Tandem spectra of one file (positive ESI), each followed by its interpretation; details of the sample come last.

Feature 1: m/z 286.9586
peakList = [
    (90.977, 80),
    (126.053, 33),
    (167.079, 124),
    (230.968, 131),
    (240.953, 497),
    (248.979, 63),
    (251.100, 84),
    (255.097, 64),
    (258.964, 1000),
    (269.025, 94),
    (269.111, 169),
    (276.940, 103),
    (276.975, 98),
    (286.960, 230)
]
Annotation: Likely inorganic or metal-containing ion. Elutes at 34 s.

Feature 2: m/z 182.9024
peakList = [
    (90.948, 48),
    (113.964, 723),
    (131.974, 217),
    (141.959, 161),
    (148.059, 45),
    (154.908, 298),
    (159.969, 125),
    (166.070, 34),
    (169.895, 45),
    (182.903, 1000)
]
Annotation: Likely inorganic or metal-containing ion. Elutes at 35 s.

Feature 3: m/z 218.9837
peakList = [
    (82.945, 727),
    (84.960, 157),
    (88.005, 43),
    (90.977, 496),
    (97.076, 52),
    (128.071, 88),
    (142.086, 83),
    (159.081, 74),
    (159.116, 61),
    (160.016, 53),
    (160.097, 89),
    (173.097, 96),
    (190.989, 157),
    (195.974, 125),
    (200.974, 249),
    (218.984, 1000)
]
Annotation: Likely inorganic or metal-containing ion. Elutes at 35 s.

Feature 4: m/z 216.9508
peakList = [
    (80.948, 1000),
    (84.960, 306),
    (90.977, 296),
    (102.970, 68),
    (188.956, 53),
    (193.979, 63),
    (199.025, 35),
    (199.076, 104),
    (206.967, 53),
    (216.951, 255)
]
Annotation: Likely inorganic or metal-containing ion. Elutes at 36 s.

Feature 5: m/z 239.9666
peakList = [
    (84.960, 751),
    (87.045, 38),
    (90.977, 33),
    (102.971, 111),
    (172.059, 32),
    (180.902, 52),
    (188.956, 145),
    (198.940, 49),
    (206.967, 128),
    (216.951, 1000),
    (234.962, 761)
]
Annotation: Likely inorganic or metal-containing ion. Elutes at 36 s.

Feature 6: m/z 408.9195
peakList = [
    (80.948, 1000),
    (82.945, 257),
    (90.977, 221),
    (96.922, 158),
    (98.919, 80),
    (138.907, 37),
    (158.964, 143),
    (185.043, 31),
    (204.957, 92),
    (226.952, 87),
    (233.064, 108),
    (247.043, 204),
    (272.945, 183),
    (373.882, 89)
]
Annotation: Likely inorganic or metal-containing ion. Elutes at 37 s.

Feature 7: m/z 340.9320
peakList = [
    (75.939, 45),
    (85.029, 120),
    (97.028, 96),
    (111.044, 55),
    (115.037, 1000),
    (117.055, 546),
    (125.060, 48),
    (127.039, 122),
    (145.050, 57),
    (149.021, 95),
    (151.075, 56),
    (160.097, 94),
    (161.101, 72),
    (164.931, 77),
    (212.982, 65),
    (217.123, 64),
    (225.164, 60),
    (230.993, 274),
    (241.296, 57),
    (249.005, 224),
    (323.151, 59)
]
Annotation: Likely inorganic or metal-containing ion. A better scan would help confirm this. Elutes at 37 s.

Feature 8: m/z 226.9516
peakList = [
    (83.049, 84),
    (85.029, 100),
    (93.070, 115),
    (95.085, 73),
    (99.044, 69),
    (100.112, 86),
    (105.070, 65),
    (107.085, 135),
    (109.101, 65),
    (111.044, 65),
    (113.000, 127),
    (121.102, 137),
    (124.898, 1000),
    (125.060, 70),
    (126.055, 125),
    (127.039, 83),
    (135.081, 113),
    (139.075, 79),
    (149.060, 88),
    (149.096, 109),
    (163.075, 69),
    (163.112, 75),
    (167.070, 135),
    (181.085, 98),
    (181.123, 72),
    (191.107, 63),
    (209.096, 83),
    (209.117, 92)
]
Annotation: Reads as salt cluster ion (C3H3O6Na4+). A better scan would help confirm this. Elutes at 38 s.

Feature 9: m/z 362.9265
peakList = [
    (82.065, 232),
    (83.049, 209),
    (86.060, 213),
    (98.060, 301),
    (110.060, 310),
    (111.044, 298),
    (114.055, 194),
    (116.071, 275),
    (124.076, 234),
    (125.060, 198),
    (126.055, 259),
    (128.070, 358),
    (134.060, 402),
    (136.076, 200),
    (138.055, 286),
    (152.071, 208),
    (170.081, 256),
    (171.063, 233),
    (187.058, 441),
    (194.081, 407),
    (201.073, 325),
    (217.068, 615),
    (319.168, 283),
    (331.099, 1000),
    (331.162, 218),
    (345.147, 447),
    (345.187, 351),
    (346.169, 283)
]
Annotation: Likely inorganic or metal-containing ion. A better scan would help confirm this. Elutes at 38 s.

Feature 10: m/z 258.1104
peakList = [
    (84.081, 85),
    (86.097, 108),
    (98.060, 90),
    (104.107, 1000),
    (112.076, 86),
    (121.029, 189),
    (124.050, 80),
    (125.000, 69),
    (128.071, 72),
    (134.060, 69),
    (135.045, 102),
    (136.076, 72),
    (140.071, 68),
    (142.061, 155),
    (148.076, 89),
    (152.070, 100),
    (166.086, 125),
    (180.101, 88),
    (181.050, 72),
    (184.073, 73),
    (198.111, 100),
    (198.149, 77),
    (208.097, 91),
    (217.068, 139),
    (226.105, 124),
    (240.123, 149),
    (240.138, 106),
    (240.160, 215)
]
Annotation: Tentative composition C8H21NO6P+. Likely class: Glycerophospholipids. Elutes at 38 s.
Peak assignments: m/z 184.073 C5H15NO4P+ (loss of C3H6O2) | m/z 152.070 C8H10NO2+ | m/z 140.071 C7H10NO2+ | m/z 136.076 C8H10NO+ | m/z 135.045 C8H7O2+ | m/z 134.060 C8H8NO+ | m/z 128.071 C6H10NO2+ | m/z 125.000 C2H6O4P+ | m/z 121.029 C7H5O2+ | m/z 112.076 C6H10NO+ | m/z 104.107 C5H14NO+ | m/z 98.060 C5H8NO+ | m/z 86.097 C5H12N+ | m/z 84.081 C5H10N+

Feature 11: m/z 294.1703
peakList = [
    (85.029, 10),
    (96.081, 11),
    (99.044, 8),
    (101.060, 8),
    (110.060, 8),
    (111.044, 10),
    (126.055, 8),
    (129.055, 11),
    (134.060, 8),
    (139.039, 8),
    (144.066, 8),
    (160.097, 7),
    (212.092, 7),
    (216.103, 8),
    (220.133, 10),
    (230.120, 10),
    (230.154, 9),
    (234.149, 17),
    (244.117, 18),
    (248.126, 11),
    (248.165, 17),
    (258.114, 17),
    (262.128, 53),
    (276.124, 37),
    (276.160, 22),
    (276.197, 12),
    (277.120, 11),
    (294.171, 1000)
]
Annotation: Tentative composition C16H24NO4+. Elutes at 41 s.
Peak assignments: m/z 294.171 C16H24NO4+ (precursor) | m/z 276.160 C16H22NO3+ (loss of H2O) | m/z 248.165 C15H22NO2+ (loss of CH2O2) | m/z 234.149 C14H20NO2+ (loss of C2H4O2) | m/z 230.154 C15H20NO+ (loss of CH2O2 + H2O) | m/z 220.133 C13H18NO2+ (loss of C3H6O2) | m/z 216.103 C13H14NO2+ (loss of C3H10O2) | m/z 212.092 C10H14NO4+ (loss of C6H10) | m/z 160.097 C7H14NO3+ | m/z 144.066 C6H10NO3+ | m/z 139.039 C7H7O3+ | m/z 134.060 C8H8NO+ | m/z 129.055 C6H9O3+ | m/z 126.055 C6H8NO2+ | m/z 111.044 C6H7O2+ | m/z 110.060 C6H8NO+ | m/z 101.060 C5H9O2+ | m/z 99.044 C5H7O2+ | m/z 96.081 C6H10N+ | m/z 85.029 C4H5O2+

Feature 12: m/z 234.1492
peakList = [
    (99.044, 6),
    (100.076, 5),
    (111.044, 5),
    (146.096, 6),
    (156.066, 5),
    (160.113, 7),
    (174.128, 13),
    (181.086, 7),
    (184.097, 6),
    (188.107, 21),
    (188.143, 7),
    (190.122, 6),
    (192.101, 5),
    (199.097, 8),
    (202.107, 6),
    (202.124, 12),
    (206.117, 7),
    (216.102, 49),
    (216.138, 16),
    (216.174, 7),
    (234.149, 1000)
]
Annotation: Ion formula C14H20NO2+; adduct and structure open. Elutes at 41 s.
Peak assignments: m/z 234.149 C14H20NO2+ (precursor) | m/z 216.138 C14H18NO+ (loss of H2O) | m/z 206.117 C12H16NO2+ (loss of C2H4) | m/z 202.124 C13H16NO+ (loss of CH4O) | m/z 190.122 C12H16NO+ (loss of C2H4O) | m/z 188.143 C13H18N+ (loss of CH2O2) | m/z 188.107 C12H14NO+ (loss of C2H6O) | m/z 174.128 C12H16N+ (loss of C2H4O2) | m/z 160.113 C11H14N+ (loss of C3H6O2) | m/z 146.096 C10H12N+ (loss of C4H8O2) | m/z 111.044 C6H7O2+ | m/z 100.076 C5H10NO+ | m/z 99.044 C5H7O2+

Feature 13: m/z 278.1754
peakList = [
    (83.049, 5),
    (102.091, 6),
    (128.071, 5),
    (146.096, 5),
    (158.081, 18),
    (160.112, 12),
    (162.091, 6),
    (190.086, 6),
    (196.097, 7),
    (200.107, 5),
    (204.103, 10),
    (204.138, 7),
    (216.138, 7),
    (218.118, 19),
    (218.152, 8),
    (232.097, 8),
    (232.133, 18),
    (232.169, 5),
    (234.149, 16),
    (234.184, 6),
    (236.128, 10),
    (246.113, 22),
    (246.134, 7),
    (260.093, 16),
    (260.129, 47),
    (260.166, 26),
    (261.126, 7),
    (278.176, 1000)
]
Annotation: Tentative composition C16H24NO3+. Elutes at 42 s.
Peak assignments: m/z 278.176 C16H24NO3+ (precursor) | m/z 236.128 C13H18NO3+ (loss of C3H6) | m/z 234.149 C14H20NO2+ (loss of C2H4O) | m/z 232.133 C14H18NO2+ (loss of C2H6O) | m/z 218.118 C13H16NO2+ (loss of C3H8O) | m/z 216.138 C14H18NO+ (loss of C2H6O2) | m/z 204.138 C13H18NO+ (loss of C3H6O2) | m/z 204.103 C12H14NO2+ (loss of C4H10O) | m/z 200.107 C13H14NO+ (loss of C3H10O2) | m/z 196.097 C10H14NO3+ (loss of C6H10) | m/z 190.086 C11H12NO2+ (loss of C5H12O) | m/z 162.091 C10H12NO+ | m/z 160.112 C11H14N+ | m/z 158.081 C7H12NO3+ | m/z 146.096 C10H12N+ | m/z 128.071 C6H10NO2+ | m/z 102.091 C5H12NO+ | m/z 83.049 C5H7O+

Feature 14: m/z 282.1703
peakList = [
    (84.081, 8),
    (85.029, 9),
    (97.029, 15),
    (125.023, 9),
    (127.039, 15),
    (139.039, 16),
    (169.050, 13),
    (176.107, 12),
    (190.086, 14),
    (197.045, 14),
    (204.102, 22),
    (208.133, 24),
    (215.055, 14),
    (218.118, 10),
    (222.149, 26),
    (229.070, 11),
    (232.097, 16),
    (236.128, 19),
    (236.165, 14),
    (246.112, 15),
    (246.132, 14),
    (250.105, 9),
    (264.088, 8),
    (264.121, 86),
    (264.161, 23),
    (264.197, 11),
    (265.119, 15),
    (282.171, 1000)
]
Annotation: Tentative composition C15H24NO4+. Elutes at 42 s.
Peak assignments: m/z 282.171 C15H24NO4+ (precursor) | m/z 264.161 C15H22NO3+ (loss of H2O) | m/z 236.165 C14H22NO2+ (loss of CH2O2) | m/z 236.128 C13H18NO3+ (loss of C2H6O) | m/z 222.149 C13H20NO2+ (loss of C2H4O2) | m/z 218.118 C13H16NO2+ (loss of C2H8O2) | m/z 208.133 C12H18NO2+ (loss of C3H6O2) | m/z 204.102 C12H14NO2+ (loss of C3H10O2) | m/z 176.107 C11H14NO+ | m/z 169.050 C8H9O4+ | m/z 139.039 C7H7O3+ | m/z 127.039 C6H7O3+ | m/z 125.023 C6H5O3+ | m/z 97.029 C5H5O2+ | m/z 85.029 C4H5O2+ | m/z 84.081 C5H10N+

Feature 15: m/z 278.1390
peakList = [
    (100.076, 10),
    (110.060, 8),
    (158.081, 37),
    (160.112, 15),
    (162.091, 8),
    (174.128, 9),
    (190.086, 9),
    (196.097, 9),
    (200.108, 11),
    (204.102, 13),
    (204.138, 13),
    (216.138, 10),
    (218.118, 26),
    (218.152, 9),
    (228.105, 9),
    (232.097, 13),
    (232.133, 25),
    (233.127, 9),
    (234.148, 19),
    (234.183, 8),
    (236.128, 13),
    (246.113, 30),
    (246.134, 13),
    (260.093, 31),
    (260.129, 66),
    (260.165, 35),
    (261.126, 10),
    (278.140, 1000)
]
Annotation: C15H20NO4+; most likely C15H19NO4 as [M+H]+. No structure assigned. Elutes at 42 s.
Peak assignments: m/z 278.140 C15H20NO4+ (precursor) | m/z 260.129 C15H18NO3+ (loss of H2O) | m/z 246.113 C14H16NO3+ (loss of CH4O) | m/z 236.128 C13H18NO3+ (loss of C2H2O) | m/z 234.148 C14H20NO2+ (loss of CO2) | m/z 232.133 C14H18NO2+ (loss of CH2O2) | m/z 232.097 C13H14NO3+ (loss of C2H6O) | m/z 218.118 C13H16NO2+ (loss of C2H4O2) | m/z 216.138 C14H18NO+ (loss of CH2O3) | m/z 204.138 C13H18NO+ (loss of C2H2O3) | m/z 204.102 C12H14NO2+ (loss of C3H6O2) | m/z 200.108 C13H14NO+ (loss of C2H6O3) | m/z 196.097 C10H14NO3+ (loss of C5H6O) | m/z 190.086 C11H12NO2+ (loss of C4H8O2) | m/z 174.128 C12H16N+ | m/z 162.091 C10H12NO+ | m/z 160.112 C11H14N+ | m/z 158.081 C7H12NO3+ | m/z 110.060 C6H8NO+ | m/z 100.076 C5H10NO+

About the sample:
Source given for the study: environmental samples
Mass spectrometer: Q Exactive
Study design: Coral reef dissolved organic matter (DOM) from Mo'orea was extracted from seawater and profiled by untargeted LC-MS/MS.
Method: Q Exactive LC-MS/MS, PPL extract
Material: seawater DOM (PPL extract)
Setting: coral reef, Mo'orea
Dataset: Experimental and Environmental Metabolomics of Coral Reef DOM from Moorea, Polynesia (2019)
